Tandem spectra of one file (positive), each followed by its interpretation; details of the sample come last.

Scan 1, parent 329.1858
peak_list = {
    67.0541: (86, "C5H7+"),
    69.0699: (38, "C5H9+"),
    79.0543: (35, "C6H7+"),
    81.0697: (48, "C6H9+"),
    84.0807: (332, "C5H10N+"),
    85.0648: (47, "C5H9O+"),
    86.0960: (63, "C5H12N+"),
    93.0698: (56, "C7H9+"),
    95.0854: (36, "C7H11+"),
    119.0856: (34, "C9H11+"),
    143.0729: 48,
    145.1008: (35, "C11H13+"),
    157.0886: 31,
    158.0967: (330, "C11H12N+"),
    170.0963: (114, "C12H12N+"),
    209.1208: 46,
    224.1434: (562, "C16H18N+"),
    226.1586: (55, "C16H20N+"),
    242.1530: (180, "C16H20NO+"),
    287.1753: (197, "C17H23N2O2+"),
    293.2118: 50,
    329.1855: (999, "C19H25N2O3+ (precursor)")
}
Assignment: Ion C19H25N2O3+, likely [M+H]+ of C19H24N2O3; structure open. Confidence 0.71. RT = 360 s

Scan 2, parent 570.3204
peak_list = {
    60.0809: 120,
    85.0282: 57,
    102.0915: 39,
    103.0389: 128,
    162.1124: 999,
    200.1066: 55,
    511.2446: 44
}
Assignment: Small ions: 162.1124 C7H16NO3+, 103.0389 C4H7O3+, 85.0282 C4H5O2+, 60.0809 C3H10N+. No confident formula. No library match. RT = 368 s

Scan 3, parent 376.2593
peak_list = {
    57.0701: (354, "C4H9+ from *C(C)(C)C"),
    62.0603: 12,
    95.0856: 12,
    119.0848: 11,
    125.0712: (25, "C6H9N2O+"),
    126.0547: (33, "C6H8NO2+"),
    191.1180: (17, "C11H15N2O+"),
    209.1284: (74, "C11H17N2O2+"),
    210.1124: (15, "C11H16NO3+"),
    218.1280: (29, "C12H16N3O+"),
    219.1120: (21, "C12H15N2O2+"),
    260.1509: 13,
    275.1767: 54,
    292.2005: (78, "C16H26N3O2+ from *Nc1cc(NC(=O)C(C)(C)C)cc(NC(=O)C(C)(C)C)c1"),
    293.1849: (73, "C16H25N2O3+"),
    302.1864: (123, "C17H24N3O2+"),
    358.2463: 12,
    376.2587: (999, "C21H34N3O3+ (precursor)")
}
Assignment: Likely CC(C)(C)C(=O)Nc1cc(NC(=O)C(C)(C)C)cc(NC(=O)C(C)(C)C)c1 (C21H33N3O3, [M+H]+). Likely class: Benzene and substituted derivatives. Confidence 0.75. RT = 379 s.
Structure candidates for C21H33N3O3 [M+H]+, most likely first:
- CC(C)(C)C(=O)Nc1cc(NC(=O)C(C)(C)C)cc(NC(=O)C(C)(C)C)c1, p=75%
- something else, p=25%

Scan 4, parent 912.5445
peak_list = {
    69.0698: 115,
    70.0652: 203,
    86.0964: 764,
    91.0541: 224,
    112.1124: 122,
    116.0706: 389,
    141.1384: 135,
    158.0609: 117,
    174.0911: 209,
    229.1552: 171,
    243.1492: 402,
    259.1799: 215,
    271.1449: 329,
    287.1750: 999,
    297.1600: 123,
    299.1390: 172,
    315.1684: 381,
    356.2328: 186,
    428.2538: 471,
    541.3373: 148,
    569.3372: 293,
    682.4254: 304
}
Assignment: Small ions: 141.1384 C8H17N2+, 116.0706 C5H10NO2+, 112.1124 C7H14N+, 91.0541 C7H7+, 86.0964 C5H12N+, 70.0652 C4H8N+, 69.0698 C5H9+. Often a marker: 91.0541 (benzyl or tropylium), 86.0964 (leucine or isoleucine immonium), 70.0652 (proline immonium); isomers are possible. No confident formula. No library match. RT = 402 s

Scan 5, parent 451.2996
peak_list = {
    55.0545: (97, "C4H7+"),
    58.9952: (180, "C2H3S+"),
    67.0543: (196, "C5H7+"),
    69.0700: (269, "C5H9+"),
    76.0216: (679, "C2H6NS+"),
    79.0541: (104, "C6H7+"),
    81.0699: (719, "C6H9+"),
    83.0854: (100, "C6H11+"),
    93.0699: (302, "C7H9+"),
    95.0856: (445, "C7H11+"),
    105.0699: (85, "C8H9+"),
    107.0855: (164, "C8H11+"),
    109.1011: (176, "C8H13+"),
    116.0165: (245, "C4H6NOS+"),
    119.0856: (96, "C9H11+"),
    121.1012: (212, "C9H13+"),
    123.1170: (138, "C9H15+"),
    135.1167: (117, "C10H15+"),
    144.0114: (124, "C5H6NO2S+"),
    149.1326: (186, "C11H17+"),
    162.0218: (625, "C5H8NO3S+"),
    179.0484: 999
}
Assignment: Ion C25H43N2O3S+, likely [M+H]+ of C25H42N2O3S; structure open. Confidence 0.78. RT = 405 s.
Structure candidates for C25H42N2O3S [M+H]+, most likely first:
- S-[(2E,6E,10E)-geranylgeranyl]-cysteinylglycine, CC(C)=CCCC(C)=CCCC(C)=CCCC(C)=CCSCC(N)C(=O)NCC(=O)O, p=47%
- something else, p=53%

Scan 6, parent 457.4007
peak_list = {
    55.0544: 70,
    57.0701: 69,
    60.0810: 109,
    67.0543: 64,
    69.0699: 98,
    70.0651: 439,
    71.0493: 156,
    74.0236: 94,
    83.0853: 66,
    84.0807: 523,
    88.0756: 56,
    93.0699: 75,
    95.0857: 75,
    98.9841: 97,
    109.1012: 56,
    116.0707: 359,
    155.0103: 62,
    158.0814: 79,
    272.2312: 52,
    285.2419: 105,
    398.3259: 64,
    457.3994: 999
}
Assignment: Precursor loses C3H9N to 398.3259. Ranked ion formulas (unconfirmed): C26H53N2O4+ (92% of fragment height). The first would be C26H52N2O4 as [M+H]+. Under C26H53N2O4+: fragment formulas: 398.3259 C23H44NO4+, 285.2419 C17H33O3+, 158.0814 C7H12NO3+, 116.0707 C5H10NO2+, 109.1012 C8H13+, 95.0857 C7H11+, 93.0699 C7H9+, 88.0756 C4H10NO+, 84.0807 C5H10N+, 83.0853 C6H11+, 74.0236 C2H4NO2+, 71.0493 C4H7O+, 70.0651 C4H8N+, 69.0699 C5H9+, 67.0543 C5H7+, 60.0810 C3H10N+, 57.0701 C4H9+, 55.0544 C4H7+. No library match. RT = 407 s

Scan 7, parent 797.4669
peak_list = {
    81.0700: (290, "C6H9+"),
    85.0284: (331, "C4H5O2+"),
    91.0390: (269, "C3H7O3+"),
    93.0698: (193, "C7H9+"),
    95.0129: (298, "C5H3O2+"),
    95.0855: (587, "C7H11+"),
    105.0699: (230, "C8H9+"),
    107.0854: (375, "C8H11+"),
    109.1013: (486, "C8H13+"),
    119.0856: (386, "C9H11+"),
    121.1013: (412, "C9H13+"),
    133.1014: (196, "C10H13+"),
    135.1172: (274, "C10H15+"),
    141.0182: (823, "C6H5O4+"),
    147.1174: (319, "C11H15+"),
    149.1326: (265, "C11H17+"),
    159.0289: (216, "C6H7O5+"),
    161.1324: (194, "C12H17+"),
    163.0599: (312, "C6H11O5+"),
    203.1794: (376, "C15H23+"),
    423.3617: (999, "C30H47O+"),
    441.3717: (669, "C30H49O2+")
}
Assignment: [M+H]+ of C42H68O14; a weak lead is Soyasaponin III, CC1(C)CC(O)C2(C)CCC3(C)C(=CCC4C5(C)CCC(OC6OC(C(=O)O)C(O)C(O)C6OC6OC(CO)C(O)C(O)C6O)C(C)(CO)C5CCC43C)C2C1 or something close to it. Confidence 0.52. RT = 424 s.
Structure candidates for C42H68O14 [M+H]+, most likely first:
- Soyasaponin III, CC1(C)CC(O)C2(C)CCC3(C)C(=CCC4C5(C)CCC(OC6OC(C(=O)O)C(O)C(O)C6OC6OC(CO)C(O)C(O)C6O)C(C)(CO)C5CCC43C)C2C1, p=29%
- something else, p=71%

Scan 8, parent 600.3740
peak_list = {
    55.0544: (45, "C4H7+"),
    57.0701: (64, "C4H9+"),
    67.0542: (77, "C5H7+"),
    69.0699: (56, "C5H9+"),
    71.0854: (59, "C5H11+"),
    81.0699: (72, "C6H9+"),
    83.0854: 36,
    85.0281: 34,
    95.0853: (59, "C7H11+"),
    123.0439: (999, "C7H7O2+"),
    137.0597: (49, "C8H9O2+"),
    145.0858: (60, "C7H13O3+"),
    147.0438: (97, "C9H7O2+"),
    149.0593: (41, "C9H9O2+"),
    313.2734: (68, "C19H37O3+"),
    389.3040: (511, "C25H41O3+"),
    407.3148: (322, "C25H43O4+"),
    413.3034: 71,
    455.3152: (45, "C29H43O4+"),
    465.2993: 38,
    493.2946: 42,
    511.3065: 39
}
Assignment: Tentative composition C31H54NO10+. Confidence 0.64. RT = 439 s.
Structure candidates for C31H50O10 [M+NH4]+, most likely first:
- O=C(O)CCCCCCCCCCCCCCCCCCc1cc(O)cc(OC2OC(C(=O)O)C(O)C(O)C2O)c1 (in silico), p=11%
- something else, p=89%

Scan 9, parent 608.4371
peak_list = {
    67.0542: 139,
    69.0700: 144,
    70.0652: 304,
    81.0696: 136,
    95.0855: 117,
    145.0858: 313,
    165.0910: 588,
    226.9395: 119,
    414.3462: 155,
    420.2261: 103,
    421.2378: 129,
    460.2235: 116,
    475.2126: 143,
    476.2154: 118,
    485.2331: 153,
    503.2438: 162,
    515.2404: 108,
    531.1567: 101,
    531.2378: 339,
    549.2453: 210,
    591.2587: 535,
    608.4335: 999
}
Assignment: Small ions: 145.0858 C7H13O3+, 95.0855 C7H11+, 81.0696 C6H9+, 70.0652 C4H8N+, 69.0700 C5H9+, 67.0542 C5H7+. Often a marker: 70.0652 (proline immonium); isomers are possible. No confident formula. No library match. RT = 508 s

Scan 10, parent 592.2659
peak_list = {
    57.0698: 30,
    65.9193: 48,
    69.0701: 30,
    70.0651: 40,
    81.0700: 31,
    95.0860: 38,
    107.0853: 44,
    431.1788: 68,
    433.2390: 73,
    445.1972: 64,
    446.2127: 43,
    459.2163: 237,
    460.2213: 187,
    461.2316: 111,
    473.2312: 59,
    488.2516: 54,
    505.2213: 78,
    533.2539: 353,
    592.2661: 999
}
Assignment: Precursor loses C5H8O4 to 460.2213. Small ions: 107.0853 C8H11+, 95.0860 C7H11+, 81.0700 C6H9+, 70.0651 C4H8N+, 69.0701 C5H9+, 57.0698 C4H9+. Ranked ion formulas (unconfirmed): C32H38N3O8+ (90% of fragment height). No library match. RT = 513 s

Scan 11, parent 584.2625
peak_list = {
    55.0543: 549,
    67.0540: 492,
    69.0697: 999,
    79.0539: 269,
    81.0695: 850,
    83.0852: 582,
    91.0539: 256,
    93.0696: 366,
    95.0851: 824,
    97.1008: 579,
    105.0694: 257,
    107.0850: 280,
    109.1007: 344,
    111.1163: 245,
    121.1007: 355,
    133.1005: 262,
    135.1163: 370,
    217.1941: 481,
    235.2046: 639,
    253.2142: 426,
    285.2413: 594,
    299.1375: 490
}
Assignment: Small ions: 135.1163 C10H15+, 133.1005 C10H13+, 121.1007 C9H13+, 111.1163 C8H15+, 109.1007 C8H13+, 107.0850 C8H11+, 105.0694 C8H9+, 97.1008 C7H13+, 95.0851 C7H11+, 93.0696 C7H9+, 91.0539 C7H7+, 83.0852 C6H11+, 81.0695 C6H9+, 79.0539 C6H7+, 69.0697 C5H9+, 67.0540 C5H7+, 55.0543 C4H7+. Often a marker: 91.0539 (benzyl or tropylium); isomers are possible. No confident formula. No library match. RT = 545 s

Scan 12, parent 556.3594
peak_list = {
    55.0543: (227, "C4H7+"),
    57.0335: (106, "C3H5O+"),
    67.0540: (100, "C5H7+"),
    69.0696: (149, "C5H9+"),
    71.0853: (56, "C5H11+"),
    81.0695: (131, "C6H9+"),
    83.0851: (153, "C6H11+"),
    95.0851: (83, "C7H11+"),
    109.1013: (66, "C8H13+"),
    145.0852: (90, "C7H13O3+"),
    155.0093: 88,
    219.9556: 77,
    339.2876: (999, "C21H39O3+"),
    362.7369: 71,
    475.2781: 97,
    503.9904: 78
}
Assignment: Probably LPG 20:1, C26H51O9P, as [M+NH4]+. Confidence 0.75. RT = 546 s

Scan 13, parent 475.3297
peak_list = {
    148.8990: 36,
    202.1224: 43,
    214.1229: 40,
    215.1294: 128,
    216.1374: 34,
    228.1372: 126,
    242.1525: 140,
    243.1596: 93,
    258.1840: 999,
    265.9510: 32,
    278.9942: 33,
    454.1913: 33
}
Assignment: Ranked ion formulas (unconfirmed): C24H48N2O5P+ (74% of fragment height). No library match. RT = 551 s

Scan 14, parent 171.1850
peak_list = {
    55.0543: (173, "C4H7+"),
    72.0441: 569,
    72.0806: (83, "C4H10N+"),
    80.0979: 39,
    83.0851: (150, "C6H11+"),
    89.0706: 523,
    100.1117: (999, "C6H14N+"),
    128.1423: 60,
    130.1585: (84, "C8H20N+"),
    139.0798: 41,
    153.1971: 47
}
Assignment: Ion C10H23N2+, likely [M+H]+ of C10H22N2; structure open. Confidence 0.86. RT = 574 s

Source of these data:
Organism or sample type: Mus musculus
Acquired on: Q Exactive
Method: Q Exactive
Strain: C57BL/6J
Material: feces
Project: Hyperglycemic Gut Antibiotic Resilience
